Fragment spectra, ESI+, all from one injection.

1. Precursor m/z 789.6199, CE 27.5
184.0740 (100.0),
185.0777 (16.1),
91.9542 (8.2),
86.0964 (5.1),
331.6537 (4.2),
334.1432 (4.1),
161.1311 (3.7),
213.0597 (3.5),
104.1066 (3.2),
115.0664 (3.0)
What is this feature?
[M+H]+ of PC 36:1, C44H86NO8P. The selected precursor is its M+1 isotope peak. RT = 1079 s

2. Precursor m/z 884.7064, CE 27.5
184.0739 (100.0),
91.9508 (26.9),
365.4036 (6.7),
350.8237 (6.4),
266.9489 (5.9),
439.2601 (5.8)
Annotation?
Ion formula probably C51H99NO8P+. RT = 1082 s.
Annotated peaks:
  m/z 439.2601 C24H40O5P+
  m/z 184.0739 C5H15NO4P+

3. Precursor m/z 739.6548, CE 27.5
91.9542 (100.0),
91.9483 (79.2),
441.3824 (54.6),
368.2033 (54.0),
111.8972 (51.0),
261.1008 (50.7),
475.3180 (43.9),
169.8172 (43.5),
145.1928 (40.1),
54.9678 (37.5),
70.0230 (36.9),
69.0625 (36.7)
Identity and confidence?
Ion formula probably C44H87N2O6+. This ion alone may not settle the call. Some main peaks are unassigned, so the spectrum may be mixed. RT = 1084 s

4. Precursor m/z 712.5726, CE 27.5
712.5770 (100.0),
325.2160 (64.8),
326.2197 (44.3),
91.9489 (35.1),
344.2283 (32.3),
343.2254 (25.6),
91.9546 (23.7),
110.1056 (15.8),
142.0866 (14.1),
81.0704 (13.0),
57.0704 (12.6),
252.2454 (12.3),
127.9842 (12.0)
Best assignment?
By mass alone: 81.0704 C6H9+, 57.0704 C4H9+. No formula scored well. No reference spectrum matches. RT = 1086 s

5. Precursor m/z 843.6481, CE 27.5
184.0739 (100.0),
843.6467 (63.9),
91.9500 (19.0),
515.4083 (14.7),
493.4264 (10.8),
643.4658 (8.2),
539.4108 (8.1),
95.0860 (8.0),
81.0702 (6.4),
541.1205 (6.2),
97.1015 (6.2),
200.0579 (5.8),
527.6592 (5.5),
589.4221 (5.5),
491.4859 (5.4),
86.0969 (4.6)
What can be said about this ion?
By mass alone: 97.1015 C7H13+, 95.0860 C7H11+, 81.0702 C6H9+. No formula scored well. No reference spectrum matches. RT = 1095 s

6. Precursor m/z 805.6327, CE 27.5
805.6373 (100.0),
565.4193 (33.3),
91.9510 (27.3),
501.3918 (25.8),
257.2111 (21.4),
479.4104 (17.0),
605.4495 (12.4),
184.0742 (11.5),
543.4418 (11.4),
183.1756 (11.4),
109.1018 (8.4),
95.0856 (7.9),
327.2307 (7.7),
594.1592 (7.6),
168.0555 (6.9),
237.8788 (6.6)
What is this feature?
By mass alone: 109.1018 C8H13+, 95.0856 C7H11+. No formula scored well. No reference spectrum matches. RT = 1095 s

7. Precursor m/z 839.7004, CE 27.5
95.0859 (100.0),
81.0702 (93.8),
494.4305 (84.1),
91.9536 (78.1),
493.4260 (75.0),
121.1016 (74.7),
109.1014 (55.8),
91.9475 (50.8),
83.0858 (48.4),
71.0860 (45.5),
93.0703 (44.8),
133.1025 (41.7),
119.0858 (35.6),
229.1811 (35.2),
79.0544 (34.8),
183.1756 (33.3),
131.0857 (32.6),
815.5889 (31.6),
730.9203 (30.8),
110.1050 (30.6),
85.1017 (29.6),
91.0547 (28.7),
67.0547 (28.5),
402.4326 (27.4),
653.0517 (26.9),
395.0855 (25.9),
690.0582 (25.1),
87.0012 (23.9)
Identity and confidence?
Ion formula probably C53H92NO6+. RT = 1095 s

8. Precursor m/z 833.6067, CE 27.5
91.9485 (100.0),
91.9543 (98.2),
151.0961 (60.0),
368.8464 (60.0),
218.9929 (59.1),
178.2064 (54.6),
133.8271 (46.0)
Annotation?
Ion formula probably C51H86KO6+. This ion alone may not settle the call. Some main peaks are unassigned, so the spectrum may be mixed. RT = 1096 s

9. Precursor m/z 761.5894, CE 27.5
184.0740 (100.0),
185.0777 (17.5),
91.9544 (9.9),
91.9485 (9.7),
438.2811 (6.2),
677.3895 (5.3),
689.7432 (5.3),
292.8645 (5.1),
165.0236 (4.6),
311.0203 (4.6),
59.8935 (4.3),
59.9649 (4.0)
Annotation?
Probably PC 34:1, C42H82NO8P, as [M+H]+. The selected precursor is its M+1 isotope peak. RT = 1096 s

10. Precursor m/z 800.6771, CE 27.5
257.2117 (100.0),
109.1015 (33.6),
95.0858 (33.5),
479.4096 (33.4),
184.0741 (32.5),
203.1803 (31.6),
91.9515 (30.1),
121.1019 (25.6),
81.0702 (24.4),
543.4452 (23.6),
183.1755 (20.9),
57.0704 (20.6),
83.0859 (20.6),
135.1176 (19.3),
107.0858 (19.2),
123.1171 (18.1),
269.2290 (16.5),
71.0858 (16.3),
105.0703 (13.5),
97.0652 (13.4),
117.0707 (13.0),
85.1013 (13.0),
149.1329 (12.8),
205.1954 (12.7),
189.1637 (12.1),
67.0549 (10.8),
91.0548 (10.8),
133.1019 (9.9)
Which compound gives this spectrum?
By mass alone: 149.1329 C11H17+, 135.1176 C10H15+, 133.1019 C10H13+, 123.1171 C9H15+, 121.1019 C9H13+, 117.0707 C9H9+, 109.1015 C8H13+, 107.0858 C8H11+, 105.0703 C8H9+, 95.0858 C7H11+, 91.0548 C7H7+, 85.1013 C6H13+, 83.0859 C6H11+, 81.0702 C6H9+, 71.0858 C5H11+, 67.0549 C5H7+, 57.0704 C4H9+. No formula scored well. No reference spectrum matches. RT = 1098 s

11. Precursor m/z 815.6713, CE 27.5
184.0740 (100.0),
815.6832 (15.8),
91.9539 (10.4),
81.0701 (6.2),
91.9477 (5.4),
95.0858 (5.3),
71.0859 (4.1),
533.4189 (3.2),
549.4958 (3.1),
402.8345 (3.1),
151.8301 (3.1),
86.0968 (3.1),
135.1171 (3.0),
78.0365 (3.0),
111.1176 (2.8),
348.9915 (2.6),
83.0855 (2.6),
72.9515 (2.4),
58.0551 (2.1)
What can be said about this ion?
By mass alone: 95.0858 C7H11+, 81.0701 C6H9+. No formula scored well. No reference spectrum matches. RT = 1099 s

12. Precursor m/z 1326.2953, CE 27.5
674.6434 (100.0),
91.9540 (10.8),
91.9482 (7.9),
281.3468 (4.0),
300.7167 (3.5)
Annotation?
Ion formula C84H170N2NaO6+; adduct and structure open. This ion alone may not settle the call. Some main peaks are unassigned, so the spectrum may be mixed. RT = 1101 s

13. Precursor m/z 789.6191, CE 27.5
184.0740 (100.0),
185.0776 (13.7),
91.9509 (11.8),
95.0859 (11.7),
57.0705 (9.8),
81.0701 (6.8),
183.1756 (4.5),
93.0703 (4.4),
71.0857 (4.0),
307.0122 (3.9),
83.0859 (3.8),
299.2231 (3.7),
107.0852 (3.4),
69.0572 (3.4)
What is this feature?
Probably PC 36:1, C44H86NO8P, as [M+H]+. The selected precursor is its M+1 isotope peak. The spectrum may be mixed. RT = 1102 s

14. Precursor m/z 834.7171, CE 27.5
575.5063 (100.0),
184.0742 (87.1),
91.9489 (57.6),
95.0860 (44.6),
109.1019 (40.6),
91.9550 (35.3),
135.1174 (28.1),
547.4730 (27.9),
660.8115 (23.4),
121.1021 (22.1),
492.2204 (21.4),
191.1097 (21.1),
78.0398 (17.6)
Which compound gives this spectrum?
By mass alone: 135.1174 C10H15+, 121.1021 C9H13+, 109.1019 C8H13+, 95.0860 C7H11+. No formula scored well. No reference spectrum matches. The spectrum may be mixed. RT = 1107 s

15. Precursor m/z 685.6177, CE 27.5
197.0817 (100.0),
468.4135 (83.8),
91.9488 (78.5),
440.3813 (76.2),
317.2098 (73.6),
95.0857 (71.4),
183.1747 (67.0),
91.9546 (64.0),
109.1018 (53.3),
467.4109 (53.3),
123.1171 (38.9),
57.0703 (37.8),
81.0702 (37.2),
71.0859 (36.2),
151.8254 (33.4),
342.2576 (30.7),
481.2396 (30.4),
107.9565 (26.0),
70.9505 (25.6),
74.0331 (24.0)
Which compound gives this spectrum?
Ion formula probably C41H82NO6+. RT = 1107 s

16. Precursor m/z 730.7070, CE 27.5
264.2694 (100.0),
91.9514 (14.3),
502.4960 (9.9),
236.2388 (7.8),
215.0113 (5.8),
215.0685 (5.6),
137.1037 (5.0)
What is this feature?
Ion formula probably C48H92NO3+. The spectrum may be mixed. RT = 1107 s.
Annotated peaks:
  m/z 502.4960 C34H64NO+
  m/z 264.2694 C18H34N+
  m/z 236.2388 C16H30N+

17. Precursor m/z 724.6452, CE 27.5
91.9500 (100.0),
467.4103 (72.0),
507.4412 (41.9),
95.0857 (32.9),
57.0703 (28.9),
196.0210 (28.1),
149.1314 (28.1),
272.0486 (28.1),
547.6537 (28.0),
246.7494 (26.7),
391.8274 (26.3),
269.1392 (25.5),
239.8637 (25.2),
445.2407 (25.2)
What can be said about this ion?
Ion formula probably C44H86NO6+. Some main peaks are unassigned, so the spectrum may be mixed. RT = 1112 s

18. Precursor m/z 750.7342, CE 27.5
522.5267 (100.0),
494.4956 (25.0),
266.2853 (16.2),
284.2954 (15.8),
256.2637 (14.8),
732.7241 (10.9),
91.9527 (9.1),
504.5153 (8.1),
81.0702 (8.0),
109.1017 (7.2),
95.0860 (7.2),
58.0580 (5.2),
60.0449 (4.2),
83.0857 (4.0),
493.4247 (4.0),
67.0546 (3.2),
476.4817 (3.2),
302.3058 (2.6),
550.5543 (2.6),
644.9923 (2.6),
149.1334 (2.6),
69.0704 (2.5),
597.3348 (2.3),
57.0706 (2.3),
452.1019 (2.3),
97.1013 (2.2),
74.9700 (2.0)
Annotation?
Probably Cer 48:1;O3, C48H95NO4, as [M+H]+. RT = 1112 s.
Annotated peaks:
  m/z 732.7241 C48H94NO3+ (loss of H2O)
  m/z 522.5267 C34H68NO2+
  m/z 504.5153 C34H66NO+
  m/z 494.4956 C32H64NO2+
  m/z 284.2954 C18H38NO+
  m/z 266.2853 C18H36N+
  m/z 256.2637 C16H34NO+
  m/z 109.1017 C8H13+
  m/z 95.0860 C7H11+
  m/z 81.0702 C6H9+
  m/z 60.0449 C2H6NO+

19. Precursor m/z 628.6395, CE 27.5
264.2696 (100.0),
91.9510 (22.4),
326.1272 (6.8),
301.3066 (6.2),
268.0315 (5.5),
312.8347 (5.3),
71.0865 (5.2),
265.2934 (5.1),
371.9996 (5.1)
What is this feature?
Ion formula probably C43H82NO+. This ion alone may not settle the call. RT = 1113 s.
Annotated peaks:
  m/z 264.2696 C18H34N+
  m/z 71.0865 C5H11+

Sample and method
Sample origin: Mus musculus
Mass spectrometer: Thermo Q Exactive Orbitrap
Medium: linoleic acid-enriched diet
Treatment: vehicle
Material: blood plasma
Run details: chromatography: Reversed phase; Thermo Acclaim C30 (150 x 2.1mm,3um); diet: LA; sample source: Plasma
Data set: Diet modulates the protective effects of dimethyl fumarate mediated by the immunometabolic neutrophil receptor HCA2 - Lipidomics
